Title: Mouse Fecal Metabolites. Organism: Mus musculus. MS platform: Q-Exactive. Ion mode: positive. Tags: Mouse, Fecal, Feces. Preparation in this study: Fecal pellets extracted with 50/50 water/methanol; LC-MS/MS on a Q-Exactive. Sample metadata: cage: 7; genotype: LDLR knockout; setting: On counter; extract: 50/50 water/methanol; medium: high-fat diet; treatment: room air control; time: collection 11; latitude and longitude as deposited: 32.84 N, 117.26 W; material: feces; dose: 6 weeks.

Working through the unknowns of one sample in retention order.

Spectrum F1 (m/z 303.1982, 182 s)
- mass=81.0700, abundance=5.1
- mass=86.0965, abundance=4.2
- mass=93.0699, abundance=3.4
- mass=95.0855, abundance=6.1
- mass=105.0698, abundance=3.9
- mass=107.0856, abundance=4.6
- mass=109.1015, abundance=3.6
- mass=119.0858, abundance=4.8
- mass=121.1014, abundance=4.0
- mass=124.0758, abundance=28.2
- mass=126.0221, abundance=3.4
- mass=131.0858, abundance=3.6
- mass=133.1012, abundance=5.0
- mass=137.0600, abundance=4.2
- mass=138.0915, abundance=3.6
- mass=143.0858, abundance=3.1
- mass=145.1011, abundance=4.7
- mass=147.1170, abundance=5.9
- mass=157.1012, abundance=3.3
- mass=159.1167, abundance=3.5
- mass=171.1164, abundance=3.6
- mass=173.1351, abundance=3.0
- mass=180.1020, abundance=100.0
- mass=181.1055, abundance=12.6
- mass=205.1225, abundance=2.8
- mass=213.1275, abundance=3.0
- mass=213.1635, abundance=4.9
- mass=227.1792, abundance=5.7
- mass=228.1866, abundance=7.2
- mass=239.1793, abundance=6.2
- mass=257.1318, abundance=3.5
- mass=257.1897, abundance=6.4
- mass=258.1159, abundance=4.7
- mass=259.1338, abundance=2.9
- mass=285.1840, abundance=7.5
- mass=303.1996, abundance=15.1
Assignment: By mass alone: 95.0855 C7H11+, 81.0700 C6H9+.

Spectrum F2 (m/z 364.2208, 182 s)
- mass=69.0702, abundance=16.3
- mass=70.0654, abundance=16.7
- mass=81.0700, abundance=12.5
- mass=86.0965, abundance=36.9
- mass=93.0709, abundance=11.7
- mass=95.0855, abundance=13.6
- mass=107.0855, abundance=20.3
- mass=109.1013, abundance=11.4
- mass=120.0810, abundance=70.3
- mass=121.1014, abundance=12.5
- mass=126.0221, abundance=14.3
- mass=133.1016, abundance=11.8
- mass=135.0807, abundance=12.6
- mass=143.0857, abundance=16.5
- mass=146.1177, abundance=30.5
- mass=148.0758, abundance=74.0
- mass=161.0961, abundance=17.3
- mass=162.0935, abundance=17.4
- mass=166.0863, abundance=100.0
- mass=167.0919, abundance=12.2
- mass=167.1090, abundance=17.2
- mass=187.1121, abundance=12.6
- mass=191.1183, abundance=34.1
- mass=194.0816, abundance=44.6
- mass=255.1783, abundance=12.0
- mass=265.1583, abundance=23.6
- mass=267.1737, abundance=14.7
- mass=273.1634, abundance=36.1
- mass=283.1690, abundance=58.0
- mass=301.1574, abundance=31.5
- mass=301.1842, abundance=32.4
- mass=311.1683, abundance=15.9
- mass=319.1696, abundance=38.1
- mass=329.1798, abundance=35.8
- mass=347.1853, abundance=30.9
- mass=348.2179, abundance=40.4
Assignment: Likely calcium adduct ion: CaC16H38NO3S+. Estimated probability 0.51.

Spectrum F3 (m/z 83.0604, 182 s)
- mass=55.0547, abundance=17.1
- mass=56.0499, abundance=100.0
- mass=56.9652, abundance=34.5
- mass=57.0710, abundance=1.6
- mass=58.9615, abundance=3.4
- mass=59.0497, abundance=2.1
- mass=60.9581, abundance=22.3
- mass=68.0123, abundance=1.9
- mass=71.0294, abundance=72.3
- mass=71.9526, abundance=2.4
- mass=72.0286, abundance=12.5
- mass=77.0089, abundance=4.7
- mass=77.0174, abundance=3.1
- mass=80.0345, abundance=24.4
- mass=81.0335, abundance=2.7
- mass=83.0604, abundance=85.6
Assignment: Neutral losses: HCN to 56.0499. The ion is C4H7N2+. This scan alone may not settle the call.

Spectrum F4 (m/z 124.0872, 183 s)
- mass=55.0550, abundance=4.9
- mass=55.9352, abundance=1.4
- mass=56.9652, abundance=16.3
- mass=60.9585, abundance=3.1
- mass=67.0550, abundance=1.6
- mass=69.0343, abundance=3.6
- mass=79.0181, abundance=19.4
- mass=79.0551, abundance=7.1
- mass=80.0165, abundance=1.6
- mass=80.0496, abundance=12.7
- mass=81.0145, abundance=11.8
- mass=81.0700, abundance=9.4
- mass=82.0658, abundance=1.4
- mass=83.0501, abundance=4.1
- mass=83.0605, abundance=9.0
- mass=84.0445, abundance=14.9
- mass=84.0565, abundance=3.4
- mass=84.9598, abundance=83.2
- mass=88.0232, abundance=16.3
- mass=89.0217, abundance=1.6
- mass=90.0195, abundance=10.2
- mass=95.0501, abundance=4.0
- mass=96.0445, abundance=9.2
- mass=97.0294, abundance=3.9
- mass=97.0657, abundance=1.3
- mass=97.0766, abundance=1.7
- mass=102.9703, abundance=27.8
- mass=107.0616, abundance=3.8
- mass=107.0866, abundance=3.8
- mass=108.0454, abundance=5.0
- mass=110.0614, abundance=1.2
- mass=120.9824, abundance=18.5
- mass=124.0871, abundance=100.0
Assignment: Best ion formula, uncertain: C6H10N3+. This scan alone may not settle the call.

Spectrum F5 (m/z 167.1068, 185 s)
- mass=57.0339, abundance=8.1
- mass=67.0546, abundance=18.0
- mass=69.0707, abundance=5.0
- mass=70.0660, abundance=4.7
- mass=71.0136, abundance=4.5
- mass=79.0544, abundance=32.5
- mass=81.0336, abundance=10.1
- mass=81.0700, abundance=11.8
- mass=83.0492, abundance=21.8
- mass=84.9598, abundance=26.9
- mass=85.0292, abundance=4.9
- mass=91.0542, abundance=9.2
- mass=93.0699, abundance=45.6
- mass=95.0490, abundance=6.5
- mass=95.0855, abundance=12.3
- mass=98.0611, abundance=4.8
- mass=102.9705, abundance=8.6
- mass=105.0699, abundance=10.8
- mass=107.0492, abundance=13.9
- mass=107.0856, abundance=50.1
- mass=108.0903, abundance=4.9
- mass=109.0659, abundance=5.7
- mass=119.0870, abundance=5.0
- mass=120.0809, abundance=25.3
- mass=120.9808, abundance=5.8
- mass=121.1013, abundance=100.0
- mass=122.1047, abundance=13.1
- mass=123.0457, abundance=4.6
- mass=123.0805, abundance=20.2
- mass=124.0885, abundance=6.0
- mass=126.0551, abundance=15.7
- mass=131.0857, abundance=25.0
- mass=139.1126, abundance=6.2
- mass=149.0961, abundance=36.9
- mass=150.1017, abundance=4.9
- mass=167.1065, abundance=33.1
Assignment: Neutral losses: H2O to 149.0961, 2 H2O to 131.0857, CH2O2 to 121.1013, C2H4O2 to 107.0856. Candidate ion formulas, none certain: C10H15O2+ (score 0.90, explains 78%). The first would be C10H14O2 as [M+H]+. Assuming C10H15O2+: main product ions: 121.1013 C9H13+, 107.0856 C8H11+.

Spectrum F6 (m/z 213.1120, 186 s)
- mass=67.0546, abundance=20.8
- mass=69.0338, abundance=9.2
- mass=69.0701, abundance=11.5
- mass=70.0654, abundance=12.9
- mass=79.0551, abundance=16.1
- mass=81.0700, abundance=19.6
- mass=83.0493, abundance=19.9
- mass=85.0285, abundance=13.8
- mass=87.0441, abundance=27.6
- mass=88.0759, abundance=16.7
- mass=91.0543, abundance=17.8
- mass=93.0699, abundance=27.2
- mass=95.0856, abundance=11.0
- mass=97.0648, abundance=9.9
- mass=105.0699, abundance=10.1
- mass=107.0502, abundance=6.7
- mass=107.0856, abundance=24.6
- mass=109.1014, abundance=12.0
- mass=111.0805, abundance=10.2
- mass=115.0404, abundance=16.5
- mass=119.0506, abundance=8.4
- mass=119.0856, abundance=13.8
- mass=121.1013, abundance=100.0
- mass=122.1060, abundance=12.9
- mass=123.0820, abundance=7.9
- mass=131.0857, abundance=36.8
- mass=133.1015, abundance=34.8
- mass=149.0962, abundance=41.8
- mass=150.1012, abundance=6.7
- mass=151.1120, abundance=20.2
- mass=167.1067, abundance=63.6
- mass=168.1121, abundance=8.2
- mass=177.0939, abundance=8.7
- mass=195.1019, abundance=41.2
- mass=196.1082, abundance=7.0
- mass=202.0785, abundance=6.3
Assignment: Neutral losses: H2O to 195.1019, CH2O2 to 167.1067, CH2O2 + H2O to 149.0962, C6H10O4 to 67.0546. By mass alone: 133.1015 C10H13+, 121.1013 C9H13+, 107.0856 C8H11+, 93.0699 C7H9+, 91.0543 C7H7+, 87.0441 C4H7O2+, 81.0700 C6H9+, 67.0546 C5H7+.

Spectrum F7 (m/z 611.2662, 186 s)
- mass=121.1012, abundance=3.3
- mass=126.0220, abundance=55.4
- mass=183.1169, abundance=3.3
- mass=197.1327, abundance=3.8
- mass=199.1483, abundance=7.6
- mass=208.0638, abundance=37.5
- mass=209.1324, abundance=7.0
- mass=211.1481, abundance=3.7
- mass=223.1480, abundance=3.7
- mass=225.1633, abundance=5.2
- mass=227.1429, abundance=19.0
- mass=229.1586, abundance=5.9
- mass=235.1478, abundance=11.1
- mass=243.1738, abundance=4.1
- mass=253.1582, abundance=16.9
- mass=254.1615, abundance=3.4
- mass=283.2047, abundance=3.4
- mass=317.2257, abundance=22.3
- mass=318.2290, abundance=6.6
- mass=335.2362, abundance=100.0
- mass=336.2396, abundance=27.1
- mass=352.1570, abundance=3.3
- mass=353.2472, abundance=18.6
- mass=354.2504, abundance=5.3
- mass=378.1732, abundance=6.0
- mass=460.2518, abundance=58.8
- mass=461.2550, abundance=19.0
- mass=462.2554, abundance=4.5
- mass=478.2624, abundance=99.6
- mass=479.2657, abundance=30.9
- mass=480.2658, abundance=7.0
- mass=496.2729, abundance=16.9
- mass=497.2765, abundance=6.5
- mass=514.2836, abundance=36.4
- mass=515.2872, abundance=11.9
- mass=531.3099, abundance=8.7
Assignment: Ion C26H47N2O10S2+, likely [M+NH4]+ of C26H43NO10S2; structure open. Class: Steroids and steroid derivatives. Estimated probability 0.84.

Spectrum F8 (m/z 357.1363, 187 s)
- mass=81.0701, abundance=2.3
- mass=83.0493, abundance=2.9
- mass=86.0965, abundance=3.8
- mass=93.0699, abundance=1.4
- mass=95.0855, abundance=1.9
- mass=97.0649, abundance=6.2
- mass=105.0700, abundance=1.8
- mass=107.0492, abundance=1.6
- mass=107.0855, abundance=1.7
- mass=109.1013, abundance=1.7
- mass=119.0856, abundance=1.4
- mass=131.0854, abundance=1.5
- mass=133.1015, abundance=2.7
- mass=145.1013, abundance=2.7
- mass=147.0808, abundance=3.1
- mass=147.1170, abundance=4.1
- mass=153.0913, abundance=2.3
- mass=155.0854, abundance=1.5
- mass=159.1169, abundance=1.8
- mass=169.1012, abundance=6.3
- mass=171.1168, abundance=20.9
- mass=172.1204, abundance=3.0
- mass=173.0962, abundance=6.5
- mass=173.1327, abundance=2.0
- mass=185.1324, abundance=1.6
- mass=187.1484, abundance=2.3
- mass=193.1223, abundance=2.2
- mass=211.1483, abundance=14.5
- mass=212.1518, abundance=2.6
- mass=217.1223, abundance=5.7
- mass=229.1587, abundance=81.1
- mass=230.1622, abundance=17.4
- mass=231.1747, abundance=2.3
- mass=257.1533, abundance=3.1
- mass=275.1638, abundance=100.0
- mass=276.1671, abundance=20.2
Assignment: By mass alone: 171.1168 C13H15+, 169.1012 C13H13+. Candidate ion formulas, none certain: C17H25O6S+ (score 0.21, explains 78%).

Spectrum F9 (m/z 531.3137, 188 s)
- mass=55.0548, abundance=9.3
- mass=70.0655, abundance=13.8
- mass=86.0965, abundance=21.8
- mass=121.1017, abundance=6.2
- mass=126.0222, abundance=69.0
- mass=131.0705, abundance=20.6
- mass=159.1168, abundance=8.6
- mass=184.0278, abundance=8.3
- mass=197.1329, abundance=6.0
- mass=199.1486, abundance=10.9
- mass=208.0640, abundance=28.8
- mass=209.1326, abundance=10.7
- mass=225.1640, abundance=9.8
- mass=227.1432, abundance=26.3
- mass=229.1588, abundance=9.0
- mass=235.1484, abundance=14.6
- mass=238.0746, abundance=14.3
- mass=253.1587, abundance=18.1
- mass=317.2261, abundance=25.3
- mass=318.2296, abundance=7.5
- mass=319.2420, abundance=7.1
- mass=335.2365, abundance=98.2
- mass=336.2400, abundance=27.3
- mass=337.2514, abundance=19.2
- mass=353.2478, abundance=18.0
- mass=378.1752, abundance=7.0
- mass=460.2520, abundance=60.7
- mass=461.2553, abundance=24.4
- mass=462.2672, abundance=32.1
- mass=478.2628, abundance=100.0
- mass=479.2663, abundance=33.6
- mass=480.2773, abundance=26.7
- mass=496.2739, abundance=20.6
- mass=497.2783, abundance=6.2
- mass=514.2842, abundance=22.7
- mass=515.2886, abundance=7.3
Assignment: Best ion formula, uncertain: C26H47N2O7S+. Class: Steroids and steroid derivatives. Estimated probability 0.67.
Structure candidates for C26H43NO7S [M+NH4]+, most likely first: CC(CCC(=O)NCCS(=O)(=O)O)C1CCC2C3C(=O)C(O)C4CC(O)CCC4(C)C3CCC12C (in silico) (14%) | not listed (86%)

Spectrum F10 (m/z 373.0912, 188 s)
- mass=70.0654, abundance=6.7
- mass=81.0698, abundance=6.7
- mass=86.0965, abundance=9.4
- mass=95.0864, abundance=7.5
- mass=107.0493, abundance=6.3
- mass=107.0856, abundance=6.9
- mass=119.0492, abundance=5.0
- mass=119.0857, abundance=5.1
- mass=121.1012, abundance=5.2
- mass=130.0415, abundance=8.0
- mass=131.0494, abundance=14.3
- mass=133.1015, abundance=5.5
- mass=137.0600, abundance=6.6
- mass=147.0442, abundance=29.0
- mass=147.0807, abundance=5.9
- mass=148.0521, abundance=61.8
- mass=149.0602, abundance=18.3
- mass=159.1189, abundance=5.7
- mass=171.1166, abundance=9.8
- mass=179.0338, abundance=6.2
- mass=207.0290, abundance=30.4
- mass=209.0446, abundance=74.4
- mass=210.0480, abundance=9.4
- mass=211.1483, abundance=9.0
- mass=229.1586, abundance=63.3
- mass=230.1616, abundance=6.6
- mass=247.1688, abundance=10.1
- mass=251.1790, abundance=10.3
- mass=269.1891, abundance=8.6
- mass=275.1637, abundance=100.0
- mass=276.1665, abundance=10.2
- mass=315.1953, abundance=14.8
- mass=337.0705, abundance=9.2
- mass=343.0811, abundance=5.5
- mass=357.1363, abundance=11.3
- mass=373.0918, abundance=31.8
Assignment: The ion is C19H17O8+. Class: Coumarinolignans. Estimated probability 1.00.

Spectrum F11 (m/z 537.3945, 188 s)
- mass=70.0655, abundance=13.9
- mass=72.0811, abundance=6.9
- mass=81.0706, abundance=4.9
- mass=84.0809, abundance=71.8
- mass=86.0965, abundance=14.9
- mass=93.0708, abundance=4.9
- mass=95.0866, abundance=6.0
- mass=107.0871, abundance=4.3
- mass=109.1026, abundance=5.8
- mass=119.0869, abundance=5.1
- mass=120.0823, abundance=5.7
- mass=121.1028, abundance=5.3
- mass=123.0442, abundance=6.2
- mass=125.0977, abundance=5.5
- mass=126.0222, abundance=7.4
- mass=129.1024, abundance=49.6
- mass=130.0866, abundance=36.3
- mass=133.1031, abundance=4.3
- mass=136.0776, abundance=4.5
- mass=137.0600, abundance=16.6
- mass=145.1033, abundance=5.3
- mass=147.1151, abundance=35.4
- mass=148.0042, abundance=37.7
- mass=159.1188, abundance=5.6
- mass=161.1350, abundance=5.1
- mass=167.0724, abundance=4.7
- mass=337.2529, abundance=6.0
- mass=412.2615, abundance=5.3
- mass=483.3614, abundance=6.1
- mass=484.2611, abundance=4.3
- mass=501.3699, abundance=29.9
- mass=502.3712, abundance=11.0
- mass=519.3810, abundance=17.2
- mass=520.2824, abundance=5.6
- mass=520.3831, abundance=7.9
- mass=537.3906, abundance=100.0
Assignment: By mass alone: 130.0866 C6H12NO2+, 93.0708 C7H9+, 86.0965 C5H12N+, 84.0809 C5H10N+, 81.0706 C6H9+, 72.0811 C4H10N+, 70.0655 C4H8N+.

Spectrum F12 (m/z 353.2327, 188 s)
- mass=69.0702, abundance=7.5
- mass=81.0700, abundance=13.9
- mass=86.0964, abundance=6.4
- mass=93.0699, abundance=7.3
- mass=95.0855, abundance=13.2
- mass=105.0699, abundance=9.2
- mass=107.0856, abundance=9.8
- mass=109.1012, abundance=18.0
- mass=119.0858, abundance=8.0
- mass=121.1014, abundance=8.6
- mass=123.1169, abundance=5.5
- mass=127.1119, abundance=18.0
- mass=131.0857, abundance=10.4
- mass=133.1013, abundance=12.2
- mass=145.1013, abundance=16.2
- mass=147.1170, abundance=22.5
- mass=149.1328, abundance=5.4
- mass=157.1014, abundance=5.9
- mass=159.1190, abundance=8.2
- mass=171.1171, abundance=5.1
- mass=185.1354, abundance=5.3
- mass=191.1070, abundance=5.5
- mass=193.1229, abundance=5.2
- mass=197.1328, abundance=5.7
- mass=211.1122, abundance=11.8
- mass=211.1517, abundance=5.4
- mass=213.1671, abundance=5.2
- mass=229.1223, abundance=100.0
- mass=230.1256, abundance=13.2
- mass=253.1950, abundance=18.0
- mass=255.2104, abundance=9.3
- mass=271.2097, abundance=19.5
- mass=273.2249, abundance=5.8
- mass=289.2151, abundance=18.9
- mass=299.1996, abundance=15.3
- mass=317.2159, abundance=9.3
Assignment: Assigned ions: 289.2151 C19H29O2+, 147.1170 C11H15+, 109.1012 C8H13+. Ion C20H33O5+, likely [M+H]+ of C20H32O5; structure open. Estimated probability 0.93.

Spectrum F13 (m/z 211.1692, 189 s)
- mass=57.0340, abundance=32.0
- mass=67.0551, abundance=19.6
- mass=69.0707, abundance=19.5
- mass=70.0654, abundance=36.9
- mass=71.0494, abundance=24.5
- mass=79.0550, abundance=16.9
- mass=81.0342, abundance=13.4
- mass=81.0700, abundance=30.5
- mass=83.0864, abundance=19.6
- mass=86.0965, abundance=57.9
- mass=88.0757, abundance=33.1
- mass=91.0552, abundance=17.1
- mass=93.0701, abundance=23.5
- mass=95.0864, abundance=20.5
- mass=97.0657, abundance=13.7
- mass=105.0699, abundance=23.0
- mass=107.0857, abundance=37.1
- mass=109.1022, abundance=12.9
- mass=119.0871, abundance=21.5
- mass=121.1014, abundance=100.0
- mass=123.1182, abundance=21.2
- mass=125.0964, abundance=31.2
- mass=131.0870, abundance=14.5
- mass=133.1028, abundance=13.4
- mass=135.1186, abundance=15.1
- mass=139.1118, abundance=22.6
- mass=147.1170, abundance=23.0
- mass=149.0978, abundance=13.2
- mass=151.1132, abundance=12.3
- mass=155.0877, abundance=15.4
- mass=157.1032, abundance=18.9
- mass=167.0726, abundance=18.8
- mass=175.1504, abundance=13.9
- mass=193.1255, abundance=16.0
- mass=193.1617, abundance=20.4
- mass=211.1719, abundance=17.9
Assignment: By mass alone: 121.1014 C9H13+, 107.0857 C8H11+, 95.0864 C7H11+, 93.0701 C7H9+, 81.0700 C6H9+, 71.0494 C4H7O+, 67.0551 C5H7+, 57.0340 C3H5O+.

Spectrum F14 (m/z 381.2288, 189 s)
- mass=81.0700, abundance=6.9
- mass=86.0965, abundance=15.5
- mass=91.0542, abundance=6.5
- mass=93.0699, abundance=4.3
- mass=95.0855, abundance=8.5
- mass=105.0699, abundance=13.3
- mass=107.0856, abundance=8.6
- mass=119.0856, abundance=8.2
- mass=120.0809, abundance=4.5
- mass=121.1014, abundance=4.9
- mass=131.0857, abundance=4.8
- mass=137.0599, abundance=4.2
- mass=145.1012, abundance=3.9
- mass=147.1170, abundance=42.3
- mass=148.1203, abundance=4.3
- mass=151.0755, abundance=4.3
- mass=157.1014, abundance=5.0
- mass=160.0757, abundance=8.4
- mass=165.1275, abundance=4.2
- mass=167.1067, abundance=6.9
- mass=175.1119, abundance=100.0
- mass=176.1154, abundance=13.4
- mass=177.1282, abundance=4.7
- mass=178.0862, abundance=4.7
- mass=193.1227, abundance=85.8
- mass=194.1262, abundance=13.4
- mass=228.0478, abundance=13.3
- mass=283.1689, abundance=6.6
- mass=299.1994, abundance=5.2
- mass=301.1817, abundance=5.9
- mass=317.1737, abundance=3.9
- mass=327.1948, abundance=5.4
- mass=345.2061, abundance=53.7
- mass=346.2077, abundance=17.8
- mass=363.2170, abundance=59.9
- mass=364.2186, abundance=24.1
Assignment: Neutral losses: H2O to 363.2170. By mass alone: 147.1170 C11H15+, 119.0856 C9H11+, 107.0856 C8H11+, 105.0699 C8H9+, 95.0855 C7H11+, 91.0542 C7H7+, 86.0965 C5H12N+, 81.0700 C6H9+. Candidate ion formulas, none certain: C22H29N4O2+ (score 0.59, explains 78%). The first would be C22H28N4O2 as [M+H]+.

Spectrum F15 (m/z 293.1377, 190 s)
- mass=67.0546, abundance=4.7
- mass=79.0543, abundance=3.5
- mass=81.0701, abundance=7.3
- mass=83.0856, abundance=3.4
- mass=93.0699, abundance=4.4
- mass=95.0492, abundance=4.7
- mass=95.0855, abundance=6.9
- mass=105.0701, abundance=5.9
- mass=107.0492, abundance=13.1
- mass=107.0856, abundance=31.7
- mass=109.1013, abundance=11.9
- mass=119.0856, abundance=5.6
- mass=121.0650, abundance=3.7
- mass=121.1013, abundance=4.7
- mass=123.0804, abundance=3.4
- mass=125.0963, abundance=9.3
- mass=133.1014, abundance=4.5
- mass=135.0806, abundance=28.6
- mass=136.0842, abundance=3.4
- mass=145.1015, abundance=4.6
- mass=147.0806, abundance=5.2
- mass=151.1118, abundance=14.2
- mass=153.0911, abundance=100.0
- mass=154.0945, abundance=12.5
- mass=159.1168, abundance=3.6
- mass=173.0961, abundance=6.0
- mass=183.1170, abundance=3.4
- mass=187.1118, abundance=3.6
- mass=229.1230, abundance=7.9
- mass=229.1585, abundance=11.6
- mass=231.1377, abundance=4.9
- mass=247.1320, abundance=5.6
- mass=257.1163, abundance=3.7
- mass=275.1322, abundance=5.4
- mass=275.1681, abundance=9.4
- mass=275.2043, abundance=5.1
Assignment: Ion C16H21O5+, likely [M+H]+ of C16H20O5; structure open. Estimated probability 0.72.
